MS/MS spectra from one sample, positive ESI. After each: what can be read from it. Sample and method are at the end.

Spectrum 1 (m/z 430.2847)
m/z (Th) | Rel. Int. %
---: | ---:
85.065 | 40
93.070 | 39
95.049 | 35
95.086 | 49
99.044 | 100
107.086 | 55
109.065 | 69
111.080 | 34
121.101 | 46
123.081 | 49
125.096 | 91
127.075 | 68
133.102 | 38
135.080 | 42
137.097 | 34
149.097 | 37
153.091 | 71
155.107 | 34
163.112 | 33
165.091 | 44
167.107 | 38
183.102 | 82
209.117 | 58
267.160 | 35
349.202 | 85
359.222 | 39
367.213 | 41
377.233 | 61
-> By mass alone: 107.086 C8H11+, 95.086 C7H11+, 93.070 C7H9+. Formula: undetermined. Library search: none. Observed at 3.1 min.

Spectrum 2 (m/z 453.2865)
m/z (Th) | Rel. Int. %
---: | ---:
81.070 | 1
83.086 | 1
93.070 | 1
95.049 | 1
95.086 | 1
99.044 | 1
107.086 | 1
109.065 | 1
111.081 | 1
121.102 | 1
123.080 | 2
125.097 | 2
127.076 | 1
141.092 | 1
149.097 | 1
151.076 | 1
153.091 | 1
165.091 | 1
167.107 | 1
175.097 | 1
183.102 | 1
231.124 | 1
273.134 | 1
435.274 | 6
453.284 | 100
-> Ion formula probably C25H41O7+. This ion alone may not settle the call. Observed at 3.1 min.
Assigned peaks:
- m/z 81.070 C6H9+
- m/z 83.086 C6H11+
- m/z 93.070 C7H9+
- m/z 95.049 C6H7O+
- m/z 95.086 C7H11+
- m/z 99.044 C5H7O2+
- m/z 107.086 C8H11+
- m/z 109.065 C7H9O+
- m/z 111.081 C7H11O+
- m/z 127.076 C7H11O2+
- m/z 141.092 C8H13O2+
- m/z 149.097 C10H13O+
- m/z 151.076 C9H11O2+
- m/z 153.091 C9H13O2+
- m/z 165.091 C10H13O2+
- m/z 167.107 C10H15O2+
- m/z 175.097 C8H15O4+
- m/z 183.102 C10H15O3+
- m/z 231.124 C11H19O5+
- m/z 273.134 C13H21O6+
- m/z 435.274 C25H39O6+ (loss of H2O)
- m/z 453.284 C25H41O7+ precursor

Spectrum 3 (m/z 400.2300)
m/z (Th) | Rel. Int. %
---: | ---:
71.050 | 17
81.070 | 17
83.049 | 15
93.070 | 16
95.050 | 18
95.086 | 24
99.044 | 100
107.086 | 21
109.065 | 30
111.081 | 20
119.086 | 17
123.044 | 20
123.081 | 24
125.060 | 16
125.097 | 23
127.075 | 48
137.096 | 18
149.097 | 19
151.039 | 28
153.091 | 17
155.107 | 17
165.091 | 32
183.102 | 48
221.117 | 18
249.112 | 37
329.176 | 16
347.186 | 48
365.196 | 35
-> Likely formula C20H30O7 ([M+NH4]+, ion C20H34NO7+). A better scan would help confirm this. Observed at 3.1 min.
Assigned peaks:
- m/z 71.050 C4H7O+
- m/z 81.070 C6H9+
- m/z 83.049 C5H7O+
- m/z 93.070 C7H9+
- m/z 95.050 C6H7O+
- m/z 95.086 C7H11+
- m/z 99.044 C5H7O2+
- m/z 107.086 C8H11+
- m/z 109.065 C7H9O+
- m/z 111.081 C7H11O+
- m/z 119.086 C9H11+
- m/z 123.044 C7H7O2+
- m/z 125.060 C7H9O2+
- m/z 127.075 C7H11O2+
- m/z 137.096 C9H13O+
- m/z 149.097 C10H13O+
- m/z 151.039 C8H7O3+
- m/z 153.091 C9H13O2+
- m/z 155.107 C9H15O2+
- m/z 165.091 C10H13O2+
- m/z 183.102 C10H15O3+
- m/z 221.117 C13H17O3+
- m/z 329.176 C20H25O4+ (loss of H9NO3)
- m/z 347.186 C20H27O5+ (loss of 2 H2O + NH3)
- m/z 365.196 C20H29O6+ (loss of H2O + NH3)

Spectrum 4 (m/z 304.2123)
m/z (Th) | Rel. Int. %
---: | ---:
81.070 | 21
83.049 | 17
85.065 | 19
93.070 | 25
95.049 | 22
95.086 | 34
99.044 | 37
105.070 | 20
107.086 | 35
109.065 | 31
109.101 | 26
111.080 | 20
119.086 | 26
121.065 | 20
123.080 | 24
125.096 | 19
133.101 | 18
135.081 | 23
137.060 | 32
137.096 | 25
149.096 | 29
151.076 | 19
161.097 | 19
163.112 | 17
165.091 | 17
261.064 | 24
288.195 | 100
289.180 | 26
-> By mass alone: 109.101 C8H13+, 95.086 C7H11+, 93.070 C7H9+, 81.070 C6H9+. Tentative formulas, best first: C15H30NO5+ (score 0.46, explains 91%). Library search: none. Observed at 3.2 min.

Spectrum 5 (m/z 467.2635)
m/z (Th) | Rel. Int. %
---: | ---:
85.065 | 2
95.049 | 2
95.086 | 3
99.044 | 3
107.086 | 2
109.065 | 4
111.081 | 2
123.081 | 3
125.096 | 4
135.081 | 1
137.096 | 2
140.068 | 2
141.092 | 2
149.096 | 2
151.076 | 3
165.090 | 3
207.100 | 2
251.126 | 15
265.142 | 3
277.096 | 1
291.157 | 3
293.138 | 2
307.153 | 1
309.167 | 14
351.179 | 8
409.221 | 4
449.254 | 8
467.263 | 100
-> Ion formula probably C23H40NaO8+. A better scan would help confirm this. Observed at 3.2 min.
Assigned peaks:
- m/z 85.065 C5H9O+
- m/z 95.049 C6H7O+
- m/z 95.086 C7H11+
- m/z 99.044 C5H7O2+
- m/z 107.086 C8H11+
- m/z 109.065 C7H9O+
- m/z 111.081 C7H11O+
- m/z 135.081 C9H11O+
- m/z 137.096 C9H13O+
- m/z 141.092 C8H13O2+
- m/z 149.096 C10H13O+
- m/z 151.076 C9H11O2+
- m/z 165.090 C10H13O2+
- m/z 251.126 C12H20NaO4+
- m/z 291.157 C15H24NaO4+
- m/z 293.138 C14H22NaO5+
- m/z 307.153 C15H24NaO5+
- m/z 309.167 C15H26NaO5+
- m/z 351.179 C17H28NaO6+
- m/z 449.254 C23H38NaO7+ (loss of H2O)
- m/z 467.263 C23H40NaO8+ precursor

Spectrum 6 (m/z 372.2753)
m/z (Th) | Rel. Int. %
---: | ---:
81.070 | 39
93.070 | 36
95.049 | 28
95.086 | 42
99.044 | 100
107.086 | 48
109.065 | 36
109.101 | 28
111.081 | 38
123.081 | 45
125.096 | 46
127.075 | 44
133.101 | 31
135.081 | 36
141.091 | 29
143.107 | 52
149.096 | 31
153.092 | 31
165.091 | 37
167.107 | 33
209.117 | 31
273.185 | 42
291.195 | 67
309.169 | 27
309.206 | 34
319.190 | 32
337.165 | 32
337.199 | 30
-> Likely formula C20H34O5 ([M+NH4]+, ion C20H38NO5+). A better scan would help confirm this. Observed at 3.2 min.
Assigned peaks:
- m/z 81.070 C6H9+
- m/z 93.070 C7H9+
- m/z 95.049 C6H7O+
- m/z 95.086 C7H11+
- m/z 99.044 C5H7O2+
- m/z 107.086 C8H11+
- m/z 109.065 C7H9O+
- m/z 109.101 C8H13+
- m/z 111.081 C7H11O+
- m/z 127.075 C7H11O2+
- m/z 135.081 C9H11O+
- m/z 141.091 C8H13O2+
- m/z 143.107 C8H15O2+
- m/z 149.096 C10H13O+
- m/z 153.092 C9H13O2+
- m/z 165.091 C10H13O2+
- m/z 167.107 C10H15O2+
- m/z 273.185 C18H25O2+ (loss of C2H13NO3)
- m/z 291.195 C18H27O3+ (loss of C2H11NO2)
- m/z 309.206 C18H29O4+ (loss of C2H9NO)

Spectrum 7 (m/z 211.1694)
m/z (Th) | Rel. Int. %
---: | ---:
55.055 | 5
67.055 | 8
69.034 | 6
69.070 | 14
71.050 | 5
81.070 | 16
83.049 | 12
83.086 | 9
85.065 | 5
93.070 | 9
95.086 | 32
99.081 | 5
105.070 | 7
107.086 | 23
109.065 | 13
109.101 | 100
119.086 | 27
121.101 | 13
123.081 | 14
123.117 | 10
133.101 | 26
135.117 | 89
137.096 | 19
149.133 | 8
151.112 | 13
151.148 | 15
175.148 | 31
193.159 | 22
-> Likely formula C13H22O2 ([M+H]+, ion C13H23O2+). Observed at 3.2 min.
Assigned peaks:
- m/z 55.055 C4H7+
- m/z 67.055 C5H7+
- m/z 69.034 C4H5O+
- m/z 69.070 C5H9+
- m/z 71.050 C4H7O+
- m/z 81.070 C6H9+
- m/z 83.049 C5H7O+
- m/z 83.086 C6H11+
- m/z 85.065 C5H9O+
- m/z 93.070 C7H9+
- m/z 95.086 C7H11+
- m/z 99.081 C6H11O+
- m/z 105.070 C8H9+
- m/z 107.086 C8H11+
- m/z 109.065 C7H9O+
- m/z 109.101 C8H13+
- m/z 123.117 C9H15+ (loss of C4H8O2)
- m/z 135.117 C10H15+ (loss of C3H8O2)
- m/z 137.096 C9H13O+ (loss of C4H10O)
- m/z 149.133 C11H17+ (loss of C2H6O2)
- m/z 151.112 C10H15O+ (loss of C3H8O)
- m/z 151.148 C11H19+ (loss of C2H4O2)
- m/z 175.148 C13H19+ (loss of 2 H2O)
- m/z 193.159 C13H21O+ (loss of H2O)

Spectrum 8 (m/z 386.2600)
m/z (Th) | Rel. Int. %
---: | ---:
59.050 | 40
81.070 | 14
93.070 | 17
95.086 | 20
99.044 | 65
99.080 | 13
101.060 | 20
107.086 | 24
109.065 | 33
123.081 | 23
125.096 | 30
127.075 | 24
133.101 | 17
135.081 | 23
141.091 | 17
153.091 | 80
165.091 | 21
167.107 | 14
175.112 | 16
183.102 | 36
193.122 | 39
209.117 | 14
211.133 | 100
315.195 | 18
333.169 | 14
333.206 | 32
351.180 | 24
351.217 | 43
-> By mass alone: 107.086 C8H11+, 95.086 C7H11+, 93.070 C7H9+, 81.070 C6H9+, 59.050 C3H7O+. Formula: undetermined. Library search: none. Observed at 3.2 min.

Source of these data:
Sample origin: Homo sapiens
Mass spectrometer: Q Exactive
Sample metadata: method: C18 positive ESI, Q Exactive; clinical group: healthy; material: vagina; extract: ethanol-water (9:1)
Data set: Amerindians UrbanizationGradient
